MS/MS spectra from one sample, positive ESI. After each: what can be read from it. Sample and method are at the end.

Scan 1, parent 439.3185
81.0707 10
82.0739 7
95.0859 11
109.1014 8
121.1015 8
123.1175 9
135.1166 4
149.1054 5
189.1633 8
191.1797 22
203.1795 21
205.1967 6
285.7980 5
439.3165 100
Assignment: Low-mass fragments fit 135.1166 C10H15+, 123.1175 C9H15+, 121.1015 C9H13+, 109.1014 C8H13+, 95.0859 C7H11+. Retention time: 7.7 min.

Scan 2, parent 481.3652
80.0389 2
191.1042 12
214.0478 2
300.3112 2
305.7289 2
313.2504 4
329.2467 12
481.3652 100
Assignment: Tentative composition C30H50NaO3+. Estimated probability 0.71. Retention time: 7.7 min.
Assigned peaks: 191.1042: C10H16NaO2+; 313.2504: C20H34NaO+; 329.2467: C22H33O2+; 481.3652: C30H50NaO3+ precursor

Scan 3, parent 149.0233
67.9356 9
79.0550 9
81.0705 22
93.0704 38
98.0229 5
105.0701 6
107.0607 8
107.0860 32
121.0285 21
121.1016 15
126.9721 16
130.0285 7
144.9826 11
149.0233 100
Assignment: Tentative composition C8H5O3+. Retention time: 7.7 min.

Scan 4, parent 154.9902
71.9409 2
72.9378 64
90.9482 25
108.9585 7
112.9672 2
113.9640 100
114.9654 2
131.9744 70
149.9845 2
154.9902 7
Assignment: Reads as inorganic or metal-containing ion. Estimated probability 0.80. Retention time: 7.8 min.

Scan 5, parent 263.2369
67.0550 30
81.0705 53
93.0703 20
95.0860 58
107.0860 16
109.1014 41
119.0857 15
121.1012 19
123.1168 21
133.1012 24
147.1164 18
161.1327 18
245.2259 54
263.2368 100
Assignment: The ion is C18H31O+. Estimated probability 1.00. Retention time: 7.8 min.
Assigned peaks: 67.0550: C5H7+; 81.0705: C6H9+; 93.0703: C7H9+; 95.0860: C7H11+; 107.0860: C8H11+; 109.1014: C8H13+; 119.0857: C9H11+; 121.1012: C9H13+; 123.1168: C9H15+; 133.1012: C10H13+; 147.1164: C11H15+; 161.1327: C12H17+; 245.2259: C18H29+ loss of H2O; 263.2368: C18H31O+ precursor

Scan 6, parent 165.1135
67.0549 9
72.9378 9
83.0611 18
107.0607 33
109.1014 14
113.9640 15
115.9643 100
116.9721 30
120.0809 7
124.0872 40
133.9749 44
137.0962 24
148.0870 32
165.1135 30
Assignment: Tentative composition C8H13N4+. Retention time: 7.9 min.

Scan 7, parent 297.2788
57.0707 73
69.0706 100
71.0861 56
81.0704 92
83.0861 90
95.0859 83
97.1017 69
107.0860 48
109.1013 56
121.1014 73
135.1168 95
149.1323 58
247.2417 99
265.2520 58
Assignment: A weak lead: FA 18:1 methyl ester, C19H36O2, [M+H]+. Estimated probability 0.65. Retention time: 7.9 min.
Assigned peaks: 57.0707: C4H9+; 69.0706: C5H9+; 71.0861: C5H11+; 81.0704: C6H9+; 83.0861: C6H11+; 95.0859: C7H11+; 97.1017: C7H13+; 107.0860: C8H11+; 109.1013: C8H13+; 121.1014: C9H13+; 135.1168: C10H15+; 149.1323: C11H17+; 247.2417: C18H31+ loss of CH6O2; 265.2520: C18H33O+ loss of CH4O

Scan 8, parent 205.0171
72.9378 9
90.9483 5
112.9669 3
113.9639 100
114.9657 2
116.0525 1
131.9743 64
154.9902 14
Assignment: Reads as inorganic or metal-containing ion. Estimated probability 0.80. Retention time: 8.0 min.

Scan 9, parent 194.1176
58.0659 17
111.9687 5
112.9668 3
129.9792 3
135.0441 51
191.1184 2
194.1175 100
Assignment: [M]+ of C11H16NO2; best candidate, uncertain: (4-carboxyphenyl)methyl-trimethylazanium, C[N+](C)(C)Cc1ccc(C(=O)O)cc1. Estimated probability 0.58. Retention time: 8.0 min.
Possible structures for C11H16NO2 [M]+ (probability): (4-carboxyphenyl)methyl-trimethylazanium, C[N+](C)(C)Cc1ccc(C(=O)O)cc1: 0.58; (3-carboxyphenyl)methyl-trimethylazanium, C[N+](C)(C)Cc1cccc(C(=O)O)c1: 0.06; none of these: 0.36
Assigned peaks: 58.0659: C3H8N+; 135.0441: C8H7O2+ loss of C3H9N; 194.1175: C11H16NO2+ precursor

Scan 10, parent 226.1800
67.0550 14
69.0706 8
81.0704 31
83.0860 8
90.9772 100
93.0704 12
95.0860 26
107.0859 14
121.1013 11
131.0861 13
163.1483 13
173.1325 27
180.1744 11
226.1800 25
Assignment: The ion is C13H24NO2+. A better scan would help confirm this. Estimated probability 0.96. Retention time: 8.1 min.
Assigned peaks: 67.0550: C5H7+; 69.0706: C5H9+; 81.0704: C6H9+; 83.0860: C6H11+; 93.0704: C7H9+; 95.0860: C7H11+; 107.0859: C8H11+; 121.1013: C9H13+; 131.0861: C10H11+ loss of C3H13NO2; 163.1483: C12H19+ loss of CH5NO2; 173.1325: C13H17+ loss of 2 H2O + NH3; 180.1744: C12H22N+ loss of CH2O2; 226.1800: C13H24NO2+ precursor

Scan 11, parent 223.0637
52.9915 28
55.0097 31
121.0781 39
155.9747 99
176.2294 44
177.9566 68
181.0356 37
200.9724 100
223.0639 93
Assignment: Reads as metal adduct ion. Estimated probability 0.56. Retention time: 8.2 min.

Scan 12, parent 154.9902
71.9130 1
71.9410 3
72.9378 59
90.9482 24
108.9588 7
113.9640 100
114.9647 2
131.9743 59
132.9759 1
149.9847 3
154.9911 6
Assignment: Reads as inorganic or metal-containing ion. Estimated probability 0.80. Retention time: 8.3 min.

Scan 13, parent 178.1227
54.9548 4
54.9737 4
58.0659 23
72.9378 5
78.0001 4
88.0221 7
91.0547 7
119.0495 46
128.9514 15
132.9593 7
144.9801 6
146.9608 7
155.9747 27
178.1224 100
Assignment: Tentative composition C11H16NO+. Estimated probability 0.82. Retention time: 8.3 min.
Possible structures for C11H16NO [M]+ (probability): (2-formylphenyl)methyl-trimethylazanium, C[N+](C)(C)Cc1ccccc1C=O: 0.17; (3-formylphenyl)methyl-trimethylazanium, C[N+](C)(C)Cc1cccc(C=O)c1: 0.06; trimethyl(phenacyl)azanium, C[N+](C)(C)CC(=O)c1ccccc1: 0.05; none of these: 0.72
Assigned peaks: 58.0659: C3H8N+; 91.0547: C7H7+ loss of C4H9NO; 119.0495: C8H7O+ loss of C3H9N; 178.1224: C11H16NO+ precursor

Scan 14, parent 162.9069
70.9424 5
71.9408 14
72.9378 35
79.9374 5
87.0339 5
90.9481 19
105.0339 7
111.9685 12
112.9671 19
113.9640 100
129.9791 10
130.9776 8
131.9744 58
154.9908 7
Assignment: Reads as inorganic or metal-containing ion. Estimated probability 0.80. Retention time: 8.3 min.

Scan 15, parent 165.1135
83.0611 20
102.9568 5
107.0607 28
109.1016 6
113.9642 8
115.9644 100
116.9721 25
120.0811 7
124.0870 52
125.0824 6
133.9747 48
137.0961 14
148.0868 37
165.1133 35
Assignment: Tentative composition C8H13N4+. Retention time: 8.4 min.

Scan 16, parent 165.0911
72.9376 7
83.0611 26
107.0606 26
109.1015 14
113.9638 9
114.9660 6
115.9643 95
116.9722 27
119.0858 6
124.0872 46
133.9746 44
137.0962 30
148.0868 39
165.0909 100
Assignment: Tentative composition C10H13O2+. Retention time: 8.4 min.

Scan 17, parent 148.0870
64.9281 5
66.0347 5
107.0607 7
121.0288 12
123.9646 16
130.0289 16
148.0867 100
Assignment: The ion is C8H10N3+. A better scan would help confirm this. Retention time: 8.5 min.

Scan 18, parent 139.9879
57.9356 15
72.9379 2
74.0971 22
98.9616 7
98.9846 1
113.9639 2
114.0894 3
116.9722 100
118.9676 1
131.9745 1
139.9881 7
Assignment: Reads as inorganic or metal-containing ion. Estimated probability 0.80. Retention time: 8.5 min.

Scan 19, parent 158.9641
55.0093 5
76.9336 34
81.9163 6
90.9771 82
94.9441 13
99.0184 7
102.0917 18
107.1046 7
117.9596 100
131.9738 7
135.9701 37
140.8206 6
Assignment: Reads as inorganic or metal-containing ion. Estimated probability 0.80. Retention time: 8.5 min.

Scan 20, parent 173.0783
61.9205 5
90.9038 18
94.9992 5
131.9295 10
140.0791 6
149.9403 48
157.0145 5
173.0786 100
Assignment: Reads as inorganic or metal-containing ion. Estimated probability 0.80. Retention time: 8.5 min.

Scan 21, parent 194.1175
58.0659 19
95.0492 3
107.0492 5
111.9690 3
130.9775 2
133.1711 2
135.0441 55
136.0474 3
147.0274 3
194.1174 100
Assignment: [M]+ of C11H16NO2; best candidate, uncertain: (4-carboxyphenyl)methyl-trimethylazanium, C[N+](C)(C)Cc1ccc(C(=O)O)cc1. Estimated probability 0.57. Retention time: 8.5 min.
Possible structures for C11H16NO2 [M]+ (probability): (4-carboxyphenyl)methyl-trimethylazanium, C[N+](C)(C)Cc1ccc(C(=O)O)cc1: 0.57; (3-carboxyphenyl)methyl-trimethylazanium, C[N+](C)(C)Cc1cccc(C(=O)O)c1: 0.06; none of these: 0.37
Assigned peaks: 58.0659: C3H8N+; 95.0492: C6H7O+ loss of C5H9NO; 107.0492: C7H7O+ loss of C4H9NO; 135.0441: C8H7O2+ loss of C3H9N; 194.1174: C11H16NO2+ precursor

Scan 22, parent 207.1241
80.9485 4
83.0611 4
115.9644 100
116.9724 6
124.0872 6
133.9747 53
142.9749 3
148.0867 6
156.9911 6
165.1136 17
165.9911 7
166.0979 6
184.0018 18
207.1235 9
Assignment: The ion is C10H15N4O+. A better scan would help confirm this. Much of the strong signal is not assigned to this ion. Retention time: 8.7 min.

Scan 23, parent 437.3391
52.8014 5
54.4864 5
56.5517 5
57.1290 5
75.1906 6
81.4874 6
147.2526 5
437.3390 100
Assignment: The ion is C28H46NaO2+. Another ion of the same compound would help confirm this. Retention time: 8.7 min.

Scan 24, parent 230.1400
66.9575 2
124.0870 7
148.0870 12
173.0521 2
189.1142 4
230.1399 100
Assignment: Tentative composition C12H16N5+. Estimated probability 0.86. Retention time: 8.7 min.
Assigned peaks: 124.0870: C6H10N3+; 148.0870: C8H10N3+ loss of C4H6N2; 189.1142: C10H13N4+ loss of C2H3N; 230.1399: C12H16N5+ precursor

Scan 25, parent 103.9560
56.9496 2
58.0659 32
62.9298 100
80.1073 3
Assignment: Reads as inorganic or metal-containing ion. A better scan would help confirm this. Estimated probability 0.75. Retention time: 8.8 min.

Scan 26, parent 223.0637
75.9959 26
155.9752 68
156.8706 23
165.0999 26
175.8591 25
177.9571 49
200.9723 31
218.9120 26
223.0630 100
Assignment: Reads as inorganic or metal-containing ion. A better scan would help confirm this. Estimated probability 0.78. Retention time: 8.8 min.

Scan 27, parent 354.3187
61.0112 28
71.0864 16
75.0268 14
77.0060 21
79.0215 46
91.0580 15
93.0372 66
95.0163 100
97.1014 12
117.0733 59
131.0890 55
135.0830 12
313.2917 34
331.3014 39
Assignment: Low-mass fragments fit 97.1014 C7H13+. Retention time: 8.8 min.

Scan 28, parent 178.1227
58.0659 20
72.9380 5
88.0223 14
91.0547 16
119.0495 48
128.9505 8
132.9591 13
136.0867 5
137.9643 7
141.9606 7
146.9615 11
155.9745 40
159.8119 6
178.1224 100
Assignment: The ion is C11H16NO+. Retention time: 8.8 min.

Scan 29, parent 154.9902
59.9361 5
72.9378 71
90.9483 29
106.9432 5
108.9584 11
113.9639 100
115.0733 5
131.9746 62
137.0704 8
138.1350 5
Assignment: Reads as inorganic or metal-containing ion. Estimated probability 0.80. Retention time: 8.9 min.

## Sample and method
Source: Rattus norvegicus
MS platform: Q Exactive
Study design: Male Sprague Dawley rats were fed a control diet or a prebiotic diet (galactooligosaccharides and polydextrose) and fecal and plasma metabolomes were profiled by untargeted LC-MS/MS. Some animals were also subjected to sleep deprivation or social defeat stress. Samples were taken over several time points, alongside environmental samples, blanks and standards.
Sample metadata: sleep: sleep deprivation; strain: Sprague Dawley; method: C18 reverse phase, positive mode, Q Exactive; material: feces; latitude and longitude as deposited: 42.06 N, 87.67 W; treatment: control diet; extract: methanol-water methanol-water (1:1); time: time point 3
Study: ONR Primary - Stool and Plasma
